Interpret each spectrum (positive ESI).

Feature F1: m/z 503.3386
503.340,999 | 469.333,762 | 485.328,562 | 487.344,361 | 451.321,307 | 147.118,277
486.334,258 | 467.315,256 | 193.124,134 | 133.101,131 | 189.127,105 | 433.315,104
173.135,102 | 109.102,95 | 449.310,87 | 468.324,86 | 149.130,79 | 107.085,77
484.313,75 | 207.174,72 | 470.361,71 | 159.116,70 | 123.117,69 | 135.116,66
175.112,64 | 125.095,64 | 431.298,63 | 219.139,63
Ion formula C30H47O6+; adduct and structure open. Retention time: 256 s.

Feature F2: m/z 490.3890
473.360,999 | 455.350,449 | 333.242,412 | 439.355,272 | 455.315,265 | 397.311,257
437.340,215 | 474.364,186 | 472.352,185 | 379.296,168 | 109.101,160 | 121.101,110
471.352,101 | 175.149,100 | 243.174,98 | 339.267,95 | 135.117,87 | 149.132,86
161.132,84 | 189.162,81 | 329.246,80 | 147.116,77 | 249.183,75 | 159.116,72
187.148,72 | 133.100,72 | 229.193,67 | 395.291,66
Ion formula C30H52NO4+; adduct and structure open. A better scan would help confirm this. Retention time: 258 s.

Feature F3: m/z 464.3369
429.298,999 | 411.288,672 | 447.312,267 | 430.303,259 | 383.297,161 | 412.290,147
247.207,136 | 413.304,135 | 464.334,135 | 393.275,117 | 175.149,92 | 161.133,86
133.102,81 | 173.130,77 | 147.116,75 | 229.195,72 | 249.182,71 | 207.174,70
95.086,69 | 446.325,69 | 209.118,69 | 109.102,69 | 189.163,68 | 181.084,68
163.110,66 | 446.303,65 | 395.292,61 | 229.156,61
C27H46NO5+; most likely C27H42O5 as [M+NH4]+. No structure assigned. Retention time: 260 s.

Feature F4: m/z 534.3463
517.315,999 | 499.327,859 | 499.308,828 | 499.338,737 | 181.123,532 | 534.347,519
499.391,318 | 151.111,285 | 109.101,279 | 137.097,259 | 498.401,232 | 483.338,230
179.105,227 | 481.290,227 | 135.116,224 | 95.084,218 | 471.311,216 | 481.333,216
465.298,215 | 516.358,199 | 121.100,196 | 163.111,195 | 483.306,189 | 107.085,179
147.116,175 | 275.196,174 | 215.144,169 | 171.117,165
Tentative composition C30H48NO7+. A better scan would help confirm this. Retention time: 260 s.

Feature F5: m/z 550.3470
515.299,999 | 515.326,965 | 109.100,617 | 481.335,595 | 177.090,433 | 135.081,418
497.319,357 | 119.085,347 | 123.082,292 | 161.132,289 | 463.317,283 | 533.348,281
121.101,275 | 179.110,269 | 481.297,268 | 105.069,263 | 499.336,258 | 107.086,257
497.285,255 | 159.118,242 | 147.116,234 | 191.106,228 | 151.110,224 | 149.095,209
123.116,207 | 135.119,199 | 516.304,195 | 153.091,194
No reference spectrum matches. No formula scored well. Low-mass fragments fit 123.082 C8H11O+, 107.086 C8H11+. Retention time: 262 s.

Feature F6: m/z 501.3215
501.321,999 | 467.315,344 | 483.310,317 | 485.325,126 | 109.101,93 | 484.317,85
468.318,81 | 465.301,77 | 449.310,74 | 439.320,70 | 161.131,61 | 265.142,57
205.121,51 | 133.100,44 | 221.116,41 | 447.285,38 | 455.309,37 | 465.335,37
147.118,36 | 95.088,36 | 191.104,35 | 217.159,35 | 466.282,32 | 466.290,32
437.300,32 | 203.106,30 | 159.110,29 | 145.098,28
Tentative composition C30H45O6+. Retention time: 266 s.

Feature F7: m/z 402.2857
351.253,999 | 259.204,690 | 269.175,322 C15H25O4+ | 275.202,241 C18H27O2+ | 159.117,217 | 133.101,205
147.117,203 | 309.207,185 C18H29O4+ (loss of C3H11NO2) | 241.194,183 | 173.132,178 C13H17+ | 352.255,178 | 121.101,175
161.132,160 | 119.087,149 C9H11+ | 149.133,140 | 229.141,133 | 95.087,132 C7H11+ | 93.070,126 C7H9+
145.103,117 C11H13+ | 135.116,115 | 367.251,102 C21H35O5+ (loss of H2O + NH3) | 260.209,91 | 185.132,91 C14H17+ | 149.095,86
107.085,84 C8H11+ | 270.180,81 | 175.148,77 | 131.086,73 C10H11+
C21H40NO6+; most likely C21H36O6 as [M+NH4]+. No structure assigned. Confidence 0.98. Retention time: 267 s.

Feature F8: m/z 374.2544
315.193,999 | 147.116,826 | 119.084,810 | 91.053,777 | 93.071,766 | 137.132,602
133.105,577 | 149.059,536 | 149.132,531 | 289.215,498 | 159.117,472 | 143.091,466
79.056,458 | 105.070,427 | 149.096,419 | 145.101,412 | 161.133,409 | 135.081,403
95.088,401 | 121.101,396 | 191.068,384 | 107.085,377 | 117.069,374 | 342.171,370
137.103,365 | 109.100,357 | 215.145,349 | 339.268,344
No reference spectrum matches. No formula scored well. Low-mass fragments fit 105.070 C8H9+, 93.071 C7H9+. Retention time: 268 s.

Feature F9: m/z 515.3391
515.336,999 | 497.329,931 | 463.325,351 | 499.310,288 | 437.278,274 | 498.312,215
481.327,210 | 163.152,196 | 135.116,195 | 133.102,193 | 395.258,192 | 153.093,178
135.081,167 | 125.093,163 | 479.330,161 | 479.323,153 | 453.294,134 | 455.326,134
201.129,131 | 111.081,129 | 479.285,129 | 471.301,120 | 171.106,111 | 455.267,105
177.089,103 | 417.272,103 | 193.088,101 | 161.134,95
Tentative composition C31H47O6+. Retention time: 270 s.

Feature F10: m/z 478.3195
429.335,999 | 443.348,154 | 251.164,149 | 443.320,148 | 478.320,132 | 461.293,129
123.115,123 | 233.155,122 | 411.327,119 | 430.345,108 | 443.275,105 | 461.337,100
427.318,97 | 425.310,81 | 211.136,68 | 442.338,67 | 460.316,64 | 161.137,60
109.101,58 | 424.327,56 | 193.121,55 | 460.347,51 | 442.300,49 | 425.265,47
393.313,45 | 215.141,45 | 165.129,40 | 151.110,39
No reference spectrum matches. No formula scored well. Neutral losses: NH3 to 461.293. Low-mass fragments fit 109.101 C8H13+. Retention time: 271 s.

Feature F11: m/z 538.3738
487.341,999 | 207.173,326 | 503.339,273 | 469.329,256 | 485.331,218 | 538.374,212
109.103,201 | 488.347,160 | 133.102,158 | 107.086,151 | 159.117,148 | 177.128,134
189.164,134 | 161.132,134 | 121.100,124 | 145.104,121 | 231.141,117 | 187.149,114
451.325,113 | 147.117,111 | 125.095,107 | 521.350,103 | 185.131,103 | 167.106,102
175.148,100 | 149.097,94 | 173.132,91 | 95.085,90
C30H52NO7+; most likely C30H48O7 as [M+NH4]+. No structure assigned. Retention time: 272 s.

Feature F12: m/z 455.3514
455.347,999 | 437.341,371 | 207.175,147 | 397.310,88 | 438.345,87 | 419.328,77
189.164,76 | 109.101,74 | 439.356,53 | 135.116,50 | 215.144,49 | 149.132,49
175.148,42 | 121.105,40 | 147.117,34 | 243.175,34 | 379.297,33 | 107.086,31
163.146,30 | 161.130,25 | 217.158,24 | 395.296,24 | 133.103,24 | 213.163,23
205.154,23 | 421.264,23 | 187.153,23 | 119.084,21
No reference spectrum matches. Tentative formulas, best first: C25H47N2O5+ (88% of fragment height); C28H48NaO3+ (85% of fragment height). Neutral losses: H2O to 437.341. Low-mass fragments fit 107.086 C8H11+. Retention time: 275 s.

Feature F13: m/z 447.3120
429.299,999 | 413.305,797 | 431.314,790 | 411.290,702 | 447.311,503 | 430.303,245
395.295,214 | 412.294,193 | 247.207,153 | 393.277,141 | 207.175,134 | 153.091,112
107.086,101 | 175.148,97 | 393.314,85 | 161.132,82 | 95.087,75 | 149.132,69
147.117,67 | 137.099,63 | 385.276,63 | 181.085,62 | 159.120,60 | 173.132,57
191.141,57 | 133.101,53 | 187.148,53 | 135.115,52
Ion formula C27H43O5+; adduct and structure open. Retention time: 281 s.

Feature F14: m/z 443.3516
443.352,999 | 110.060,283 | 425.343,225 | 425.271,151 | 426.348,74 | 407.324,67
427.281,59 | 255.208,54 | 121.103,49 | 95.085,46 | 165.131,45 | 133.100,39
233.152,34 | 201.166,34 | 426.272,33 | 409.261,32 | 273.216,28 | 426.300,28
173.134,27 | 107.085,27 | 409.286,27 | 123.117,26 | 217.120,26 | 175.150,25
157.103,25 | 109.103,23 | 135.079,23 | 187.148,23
Tentative composition C29H47O3+. Retention time: 286 s.

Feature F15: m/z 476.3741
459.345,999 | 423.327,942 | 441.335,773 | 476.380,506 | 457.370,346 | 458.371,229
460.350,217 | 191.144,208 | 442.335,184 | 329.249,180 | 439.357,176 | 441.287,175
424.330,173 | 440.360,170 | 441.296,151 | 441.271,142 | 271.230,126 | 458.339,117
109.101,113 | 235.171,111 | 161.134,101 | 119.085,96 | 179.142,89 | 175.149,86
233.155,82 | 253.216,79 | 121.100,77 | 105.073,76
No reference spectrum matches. No formula scored well. Low-mass fragments fit 109.101 C8H13+. Retention time: 286 s.

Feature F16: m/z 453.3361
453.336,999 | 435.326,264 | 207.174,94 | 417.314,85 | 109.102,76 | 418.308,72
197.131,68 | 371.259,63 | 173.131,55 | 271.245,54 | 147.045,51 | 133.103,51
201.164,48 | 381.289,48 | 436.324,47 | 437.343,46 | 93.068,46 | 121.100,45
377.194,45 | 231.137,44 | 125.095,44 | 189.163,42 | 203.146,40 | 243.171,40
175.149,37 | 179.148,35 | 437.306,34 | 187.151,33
Ion formula C30H45O3+; adduct and structure open. Retention time: 290 s.

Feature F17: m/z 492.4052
457.370,999 C30H49O3+ (loss of H2O + NH3) | 458.372,196 | 475.342,131 | 439.356,94 C30H47O2+ (loss of 2 H2O + NH3) | 421.347,88 C30H45O+ (loss of H9NO3) | 165.127,44 C11H17O+
249.184,37 | 403.336,35 | 305.248,23 | 476.344,22 | 440.363,21
C30H54NO4+; most likely C30H50O4 as [M+NH4]+. No structure assigned. Confidence 0.88. Retention time: 295 s.
Possible structures for C30H50O4 [M+NH4]+ (probability): eichlerianic acid, C=C(C)C1CCC2(C)C(CCC3C(C4(C)CCC(C(C)(C)O)O4)CCC32C)C1(C)CCC(=O)O, p=0.05 | Bryodulcosigenin, CC(CCC(O)C(C)(C)O)C1CCC2(C)C3CC=C4C(CCC(O)C4(C)C)C3(C)C(=O)CC12C, p=0.04 | Soyasapogenol A, CC1(C)CC2C3=CCC4C5(C)CCC(O)C(C)(CO)C5CCC4(C)C3(C)CCC2(C)C(O)C1O, p=0.04 | other, p=0.87

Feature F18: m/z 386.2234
386.223,999 C25H28N3O+ precursor | 192.082,216 C14H10N+ | 193.086,25 | 369.283,7
Tentative composition C25H28N3O+. Confidence 0.61. Retention time: 298 s.

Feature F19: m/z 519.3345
209.117,999 C12H17O3+ | 501.322,675 C30H45O6+ (loss of H2O) | 109.101,647 C8H13+ | 519.331,501 C30H47O7+ precursor | 483.310,390 C30H43O5+ (loss of 2 H2O) | 467.316,287
502.324,255 | 485.328,237 | 181.122,218 | 111.044,213 C6H7O2+ | 107.085,201 C8H11+ | 133.102,188
147.116,187 | 449.304,184 | 219.138,178 C14H19O2+ | 121.101,174 | 484.317,157 C30H44O5+• | 173.132,152 C13H17+
159.120,150 | 503.337,146 | 145.103,133 C11H13+ | 245.153,133 C16H21O2+ | 193.123,132 C12H17O2+ | 175.112,129 C12H15O+
149.097,124 C10H13O+ | 119.085,123 C9H11+ | 161.133,116 | 125.096,114 C8H13O+
Tentative composition C30H47O7+. A better scan would help confirm this. Confidence 0.73. Retention time: 302 s.
Possible structures for C30H46O7 [M+H]+ (probability): Cucurbitacin F, CC(C)(O)C=CC(=O)C(C)(O)C1C(O)CC2(C)C3CC=C4C(CC(O)C(O)C4(C)C)C3(C)C(=O)CC12C, p=0.15 | CC(C)(C=CCC(C(=O)O)C1C(O)CC2(C)C3=CC(=O)C4C(C)(C)C(O)CCC4(C)C3CCC12C)OO, p=0.04 | other, p=0.81

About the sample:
Source given for the study: eudicotyledons
MS platform: Maxis II q-TOF
Study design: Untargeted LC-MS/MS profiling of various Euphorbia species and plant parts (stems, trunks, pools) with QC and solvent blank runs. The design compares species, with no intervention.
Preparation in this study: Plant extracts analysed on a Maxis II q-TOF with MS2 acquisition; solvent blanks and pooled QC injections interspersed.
Data set: Various plant parts
MassIVE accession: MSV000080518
